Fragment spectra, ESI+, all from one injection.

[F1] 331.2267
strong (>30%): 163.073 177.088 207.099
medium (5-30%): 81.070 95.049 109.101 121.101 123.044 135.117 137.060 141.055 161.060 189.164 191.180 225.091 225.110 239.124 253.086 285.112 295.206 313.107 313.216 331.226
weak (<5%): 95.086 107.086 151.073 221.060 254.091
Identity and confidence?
Ion C21H31O3+, likely [M+H]+ of C21H30O3; structure open. Some main peaks are unassigned, so the spectrum may be mixed. Retention 3.9 min.

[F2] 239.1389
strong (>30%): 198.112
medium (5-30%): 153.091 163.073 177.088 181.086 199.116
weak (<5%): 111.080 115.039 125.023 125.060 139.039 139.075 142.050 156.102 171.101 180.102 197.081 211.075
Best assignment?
Ion formula probably C12H19N2O3+. Retention 3.9 min.
Peak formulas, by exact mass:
  142.050 = C6H8NO3+
  153.091 = C9H13O2+
  181.086 = C10H13O3+
  198.112 = C10H16NO3+

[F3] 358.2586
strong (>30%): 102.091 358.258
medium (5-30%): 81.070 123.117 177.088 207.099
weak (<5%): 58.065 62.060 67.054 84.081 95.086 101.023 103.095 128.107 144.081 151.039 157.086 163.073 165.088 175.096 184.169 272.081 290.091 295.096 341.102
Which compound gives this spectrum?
Ion formula probably C19H36NO5+. Retention 3.9 min.
Peak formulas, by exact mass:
  62.060 = C2H8NO+
  81.070 = C6H9+
  101.023 = C4H5O3+
  102.091 = C5H12NO+
  123.117 = C9H15+
  358.258 = precursor
Candidates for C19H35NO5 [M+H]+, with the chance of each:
  0.12 CCCCOC(=O)CCC(=O)OC1CC(C)(C)N(CCO)C(C)(C)C1 (in silico)
  0.88 something else

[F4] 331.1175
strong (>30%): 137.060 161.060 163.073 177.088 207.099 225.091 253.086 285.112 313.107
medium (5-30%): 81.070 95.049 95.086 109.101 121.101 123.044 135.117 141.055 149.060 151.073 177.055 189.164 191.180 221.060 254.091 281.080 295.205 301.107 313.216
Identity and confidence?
Ion C18H19O6+, likely [M+H]+ of C18H18O6; structure open. Retention 3.9 min.
Peak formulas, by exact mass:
  81.070 = C6H9+
  95.049 = C6H7O+
  95.086 = C7H11+
  109.101 = C8H13+
  121.101 = C9H13+
  123.044 = C7H7O2+
  135.117 = C10H15+
  137.060 = C8H9O2+
  141.055 = C7H9O3+
  149.060 = C9H9O2+
  161.060 = C10H9O2+
  177.055 = C10H9O3+
  221.060 = C15H9O2+
  225.091 = C15H13O2+
  253.086 = C16H13O3+
  281.080 = C17H13O4+
  285.112 = C17H17O4+
  301.107 = C17H17O5+
  313.107 = C18H17O5+
Candidates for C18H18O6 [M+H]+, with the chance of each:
  0.26 Ficusal, COc1cc(C2Oc3c(OC)cc(C=O)cc3C2CO)ccc1O
  0.74 something else

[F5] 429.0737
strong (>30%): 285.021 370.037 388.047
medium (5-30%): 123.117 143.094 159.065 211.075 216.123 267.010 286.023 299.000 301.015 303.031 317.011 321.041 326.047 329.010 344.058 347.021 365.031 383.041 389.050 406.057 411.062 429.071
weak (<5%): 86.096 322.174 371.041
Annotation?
Fragments with one fitting formula: 159.065 C7H11O4+, 123.117 C9H15+. Retention 3.9 min.

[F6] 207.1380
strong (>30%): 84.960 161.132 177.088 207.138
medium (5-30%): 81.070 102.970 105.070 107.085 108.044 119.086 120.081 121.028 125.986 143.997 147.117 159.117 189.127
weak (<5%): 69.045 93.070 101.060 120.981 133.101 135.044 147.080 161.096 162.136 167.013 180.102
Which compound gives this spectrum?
Ion formula C13H19O2+; adduct and structure open. Retention 3.9 min.

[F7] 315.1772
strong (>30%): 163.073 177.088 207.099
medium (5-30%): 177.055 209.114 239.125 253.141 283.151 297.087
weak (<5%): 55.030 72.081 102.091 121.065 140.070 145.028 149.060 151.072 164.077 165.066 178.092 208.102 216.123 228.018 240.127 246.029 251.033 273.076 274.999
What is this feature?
Ion formula probably C12H23N6O4+. Another ion of the same compound would help confirm this. Retention 3.9 min.

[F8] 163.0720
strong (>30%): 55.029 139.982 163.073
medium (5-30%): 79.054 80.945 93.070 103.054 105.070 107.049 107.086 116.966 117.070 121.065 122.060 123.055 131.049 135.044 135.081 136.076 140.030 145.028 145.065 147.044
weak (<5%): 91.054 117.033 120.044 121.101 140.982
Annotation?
Fragments with one fitting formula: 123.055 C6H7N2O+, 121.065 C8H9O+, 107.086 C8H11+, 107.049 C7H7O+, 93.070 C7H9+, 91.054 C7H7+, 79.054 C6H7+, 55.029 C2H3N2+. Retention 4.0 min.

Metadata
MS platform: Q Exactive
Study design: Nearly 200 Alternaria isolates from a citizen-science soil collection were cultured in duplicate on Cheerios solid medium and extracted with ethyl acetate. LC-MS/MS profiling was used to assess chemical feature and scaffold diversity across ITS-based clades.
Run type: blank
Method: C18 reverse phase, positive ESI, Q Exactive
Project: Chemical and Genetic Fungal Diversity
